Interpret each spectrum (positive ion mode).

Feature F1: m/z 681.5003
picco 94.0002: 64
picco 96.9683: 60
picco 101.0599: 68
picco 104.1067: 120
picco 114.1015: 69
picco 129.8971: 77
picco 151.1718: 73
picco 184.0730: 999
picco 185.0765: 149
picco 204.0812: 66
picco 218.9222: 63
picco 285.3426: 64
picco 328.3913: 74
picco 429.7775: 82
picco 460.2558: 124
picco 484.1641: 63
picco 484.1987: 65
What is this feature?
Small ions: 104.1067 C5H14NO+, 101.0599 C5H9O2+. RT = 17.7 min

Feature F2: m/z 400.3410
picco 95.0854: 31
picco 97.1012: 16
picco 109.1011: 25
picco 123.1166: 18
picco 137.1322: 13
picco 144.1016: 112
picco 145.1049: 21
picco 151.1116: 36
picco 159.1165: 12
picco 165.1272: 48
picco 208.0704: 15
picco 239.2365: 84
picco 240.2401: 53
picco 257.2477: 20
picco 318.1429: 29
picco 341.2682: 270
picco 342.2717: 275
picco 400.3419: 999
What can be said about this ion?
The ion is C23H46NO4+. RT = 16.7 min.
Assigned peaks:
95.0854 C7H11+
97.1012 C7H13+
109.1011 C8H13+
123.1166 C9H15+
137.1322 C10H17+
144.1016 C7H14NO2+
151.1116 C10H15O+
159.1165 C12H15+
165.1272 C11H17O+
239.2365 C16H31O+
257.2477 C16H33O2+
341.2682 C20H37O4+ (C3H9N lost)
400.3419 C23H46NO4+ precursor

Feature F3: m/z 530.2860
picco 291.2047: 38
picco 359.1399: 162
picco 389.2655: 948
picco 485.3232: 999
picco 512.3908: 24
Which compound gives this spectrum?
The ion is C26H45NO8P+. A better scan would help confirm this. Some main peaks are unassigned, so the spectrum may be mixed. RT = 16.1 min

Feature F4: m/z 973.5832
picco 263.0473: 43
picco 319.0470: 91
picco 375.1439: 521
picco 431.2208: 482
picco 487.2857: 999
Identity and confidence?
Ion formula probably C58H87O8P2+. A better scan would help confirm this. RT = 15.3 min.
Ranked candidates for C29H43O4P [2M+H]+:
CC(C)(C)c1cc2c(c(C(C)(C)C)c1)OP(=O)(O)Oc1c(cc(C(C)(C)C)cc1C(C)(C)C)C2 0.30
none of these 0.70
Assigned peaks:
263.0473 C13H12O4P+

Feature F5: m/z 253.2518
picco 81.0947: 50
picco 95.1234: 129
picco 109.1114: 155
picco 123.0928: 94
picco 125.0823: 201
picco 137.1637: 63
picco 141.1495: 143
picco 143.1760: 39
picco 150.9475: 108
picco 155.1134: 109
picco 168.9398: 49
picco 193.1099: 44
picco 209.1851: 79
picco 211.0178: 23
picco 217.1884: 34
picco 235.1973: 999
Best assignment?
The ion is C17H33O+. A better scan would help confirm this. Some main peaks are unassigned, so the spectrum may be mixed. RT = 14.9 min

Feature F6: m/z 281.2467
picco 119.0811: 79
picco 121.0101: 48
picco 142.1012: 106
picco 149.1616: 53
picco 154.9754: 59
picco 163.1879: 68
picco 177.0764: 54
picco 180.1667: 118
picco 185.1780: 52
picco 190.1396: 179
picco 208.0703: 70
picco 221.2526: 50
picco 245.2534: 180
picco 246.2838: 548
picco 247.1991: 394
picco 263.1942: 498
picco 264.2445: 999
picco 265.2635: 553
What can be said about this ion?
The ion is C18H33O2+. A better scan would help confirm this. Some main peaks are unassigned, so the spectrum may be mixed. RT = 14.9 min

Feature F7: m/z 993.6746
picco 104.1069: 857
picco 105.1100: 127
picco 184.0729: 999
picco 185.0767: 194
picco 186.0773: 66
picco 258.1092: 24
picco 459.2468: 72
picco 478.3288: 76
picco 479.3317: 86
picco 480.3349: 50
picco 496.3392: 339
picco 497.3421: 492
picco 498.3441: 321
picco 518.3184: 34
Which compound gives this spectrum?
Ion formula probably C48H101N2O14P2+. The selected precursor is its M+2 isotope peak. RT = 17.8 min

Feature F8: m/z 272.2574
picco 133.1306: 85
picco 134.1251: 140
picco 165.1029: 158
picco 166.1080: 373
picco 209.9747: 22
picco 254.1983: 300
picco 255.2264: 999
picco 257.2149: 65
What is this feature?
The ion is C16H34NO2+. Some main peaks are unassigned, so the spectrum may be mixed. RT = 16.9 min

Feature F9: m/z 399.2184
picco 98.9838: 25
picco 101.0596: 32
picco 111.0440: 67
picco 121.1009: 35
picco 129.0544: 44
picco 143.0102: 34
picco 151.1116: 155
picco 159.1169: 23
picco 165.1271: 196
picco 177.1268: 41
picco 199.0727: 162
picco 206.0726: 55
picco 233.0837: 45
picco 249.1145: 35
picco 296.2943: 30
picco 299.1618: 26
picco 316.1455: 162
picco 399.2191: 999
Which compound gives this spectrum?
Small ions: 159.1169 C12H15+, 121.1009 C9H13+, 111.0440 C6H7O2+, 101.0596 C5H9O2+. RT = 16.2 min

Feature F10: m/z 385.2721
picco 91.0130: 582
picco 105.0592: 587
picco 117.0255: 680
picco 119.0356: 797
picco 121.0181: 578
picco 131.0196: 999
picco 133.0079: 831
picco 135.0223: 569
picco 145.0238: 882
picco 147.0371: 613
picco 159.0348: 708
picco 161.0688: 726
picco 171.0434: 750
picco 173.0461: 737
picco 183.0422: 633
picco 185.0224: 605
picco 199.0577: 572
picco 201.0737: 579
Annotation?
Ion formula probably C25H37O3+. Some main peaks are unassigned, so the spectrum may be mixed. RT = 14.4 min

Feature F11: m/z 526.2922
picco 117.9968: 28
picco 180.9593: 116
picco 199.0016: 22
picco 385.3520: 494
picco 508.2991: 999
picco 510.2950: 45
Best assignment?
The ion is C27H45NO7P+. A better scan would help confirm this. RT = 15.3 min

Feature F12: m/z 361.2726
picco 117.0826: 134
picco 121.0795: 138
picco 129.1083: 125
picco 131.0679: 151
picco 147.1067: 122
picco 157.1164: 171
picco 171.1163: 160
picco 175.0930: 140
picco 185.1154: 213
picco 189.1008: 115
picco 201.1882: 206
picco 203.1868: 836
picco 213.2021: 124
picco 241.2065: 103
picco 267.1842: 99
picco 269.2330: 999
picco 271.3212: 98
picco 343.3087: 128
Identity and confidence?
The ion is C23H37O3+. A better scan would help confirm this. Some main peaks are unassigned, so the spectrum may be mixed. RT = 15.0 min

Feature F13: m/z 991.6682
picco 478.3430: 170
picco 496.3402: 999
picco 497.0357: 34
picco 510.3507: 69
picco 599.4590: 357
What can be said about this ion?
The ion is C48H101N2O14P2+. A better scan would help confirm this. RT = 17.7 min.
Assigned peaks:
478.3430 C28H49NO3P+

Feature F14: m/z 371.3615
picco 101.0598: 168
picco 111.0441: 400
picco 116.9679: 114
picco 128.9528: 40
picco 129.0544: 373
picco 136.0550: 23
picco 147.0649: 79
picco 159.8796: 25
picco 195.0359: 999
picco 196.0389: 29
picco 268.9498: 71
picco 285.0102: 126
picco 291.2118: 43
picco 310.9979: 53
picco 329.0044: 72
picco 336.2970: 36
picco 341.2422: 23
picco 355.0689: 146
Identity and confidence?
Small ions: 111.0441 C6H7O2+, 101.0598 C5H9O2+. RT = 15.8 min

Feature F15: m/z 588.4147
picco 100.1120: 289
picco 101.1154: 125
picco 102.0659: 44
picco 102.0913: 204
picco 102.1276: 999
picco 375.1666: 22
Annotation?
Small ions: 102.1276 C6H16N+, 102.0913 C5H12NO+, 100.1120 C6H14N+. RT = 15.4 min

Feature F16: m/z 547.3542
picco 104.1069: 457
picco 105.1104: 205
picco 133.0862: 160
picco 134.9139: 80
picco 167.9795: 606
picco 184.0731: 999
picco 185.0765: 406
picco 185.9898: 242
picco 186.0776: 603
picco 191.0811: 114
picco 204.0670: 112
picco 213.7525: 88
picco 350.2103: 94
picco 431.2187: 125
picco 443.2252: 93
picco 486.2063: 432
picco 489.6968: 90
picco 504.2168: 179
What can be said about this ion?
Small ions: 133.0862 C6H13O3+, 104.1069 C5H14NO+. RT = 15.4 min

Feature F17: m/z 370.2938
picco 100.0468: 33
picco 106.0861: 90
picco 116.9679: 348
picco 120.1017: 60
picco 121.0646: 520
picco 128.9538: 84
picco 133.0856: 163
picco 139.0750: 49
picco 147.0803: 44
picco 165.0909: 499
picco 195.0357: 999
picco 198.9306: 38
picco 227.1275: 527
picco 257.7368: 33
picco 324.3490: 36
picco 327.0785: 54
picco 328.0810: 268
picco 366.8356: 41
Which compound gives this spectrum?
Likely formula C21H36O4 ([M+NH4]+, ion C21H40NO4+). RT = 17.2 min.
Assigned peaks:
121.0646 C8H9O+
139.0750 C8H11O2+
147.0803 C10H11O+
165.0909 C10H13O2+
227.1275 C12H19O4+

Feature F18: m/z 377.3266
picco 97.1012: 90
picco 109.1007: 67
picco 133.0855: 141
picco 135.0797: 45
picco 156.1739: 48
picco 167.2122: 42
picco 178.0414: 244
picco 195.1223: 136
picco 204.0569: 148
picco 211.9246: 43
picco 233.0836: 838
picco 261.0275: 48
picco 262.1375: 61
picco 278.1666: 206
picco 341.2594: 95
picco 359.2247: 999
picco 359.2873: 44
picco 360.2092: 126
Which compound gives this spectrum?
Small ions: 109.1007 C8H13+, 97.1012 C7H13+. RT = 17.3 min

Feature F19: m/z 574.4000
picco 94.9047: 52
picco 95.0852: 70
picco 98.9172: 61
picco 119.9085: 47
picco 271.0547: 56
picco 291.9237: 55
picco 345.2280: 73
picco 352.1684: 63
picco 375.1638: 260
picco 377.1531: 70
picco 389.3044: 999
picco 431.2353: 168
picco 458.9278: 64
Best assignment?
Small ions: 95.0852 C7H11+. Ranked ion formulas (unconfirmed): C34H57NO4P+ (55% of fragment height). RT = 15.3 min

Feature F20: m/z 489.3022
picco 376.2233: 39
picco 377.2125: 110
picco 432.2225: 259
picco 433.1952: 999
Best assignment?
Ion formula probably C29H44O4P+. The selected precursor is its M+2 isotope peak. RT = 14.3 min

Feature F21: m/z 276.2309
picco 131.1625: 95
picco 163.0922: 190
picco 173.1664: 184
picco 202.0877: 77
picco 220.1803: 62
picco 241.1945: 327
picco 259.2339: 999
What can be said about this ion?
Ion formula probably C18H30NO+. Some main peaks are unassigned, so the spectrum may be mixed. RT = 14.4 min

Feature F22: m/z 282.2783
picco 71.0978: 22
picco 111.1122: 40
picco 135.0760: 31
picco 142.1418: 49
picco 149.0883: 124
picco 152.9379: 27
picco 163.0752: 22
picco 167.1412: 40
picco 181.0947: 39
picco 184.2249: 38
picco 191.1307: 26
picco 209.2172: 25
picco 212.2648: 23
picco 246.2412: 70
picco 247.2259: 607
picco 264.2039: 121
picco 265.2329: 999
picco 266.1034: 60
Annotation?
Ion formula probably C18H36NO+. Some main peaks are unassigned, so the spectrum may be mixed. RT = 14.8 min

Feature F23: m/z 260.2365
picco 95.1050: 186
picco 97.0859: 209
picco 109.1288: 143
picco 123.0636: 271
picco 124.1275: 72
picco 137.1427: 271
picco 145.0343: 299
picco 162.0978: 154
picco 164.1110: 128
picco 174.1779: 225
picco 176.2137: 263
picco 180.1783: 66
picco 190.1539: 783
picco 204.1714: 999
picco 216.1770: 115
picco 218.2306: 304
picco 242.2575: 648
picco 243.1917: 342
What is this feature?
The ion is C18H30N+. A better scan would help confirm this. Some main peaks are unassigned, so the spectrum may be mixed. RT = 14.7 min

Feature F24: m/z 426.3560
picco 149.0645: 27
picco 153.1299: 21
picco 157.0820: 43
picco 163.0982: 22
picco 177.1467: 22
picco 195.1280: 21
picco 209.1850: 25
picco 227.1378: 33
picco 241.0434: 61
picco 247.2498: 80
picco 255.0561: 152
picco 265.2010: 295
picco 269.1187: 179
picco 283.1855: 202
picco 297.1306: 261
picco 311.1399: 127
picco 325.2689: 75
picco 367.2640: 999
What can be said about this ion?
The ion is C25H48NO4+. A better scan would help confirm this. Some main peaks are unassigned, so the spectrum may be mixed. RT = 17.8 min

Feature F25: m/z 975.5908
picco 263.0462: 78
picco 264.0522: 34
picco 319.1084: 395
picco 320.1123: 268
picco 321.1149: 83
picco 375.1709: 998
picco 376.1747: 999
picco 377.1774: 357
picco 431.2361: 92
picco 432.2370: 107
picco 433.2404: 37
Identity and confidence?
Ion formula probably C58H87O8P2+. The selected precursor is its M+2 isotope peak. RT = 15.3 min

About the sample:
Source: Mus musculus
Acquired on: LTQ Orbitrap Velos
Preparation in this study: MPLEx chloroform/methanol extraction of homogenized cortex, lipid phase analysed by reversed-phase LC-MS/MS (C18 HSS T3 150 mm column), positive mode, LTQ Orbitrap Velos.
Extract: MPLEx chloroform/methanol, lipid phase
Time: 2 days
Strain: C57BL/6J
Method: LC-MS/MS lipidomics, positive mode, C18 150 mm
Treatment: West Nile virus E218A mutant
Material: brain cortex
Title: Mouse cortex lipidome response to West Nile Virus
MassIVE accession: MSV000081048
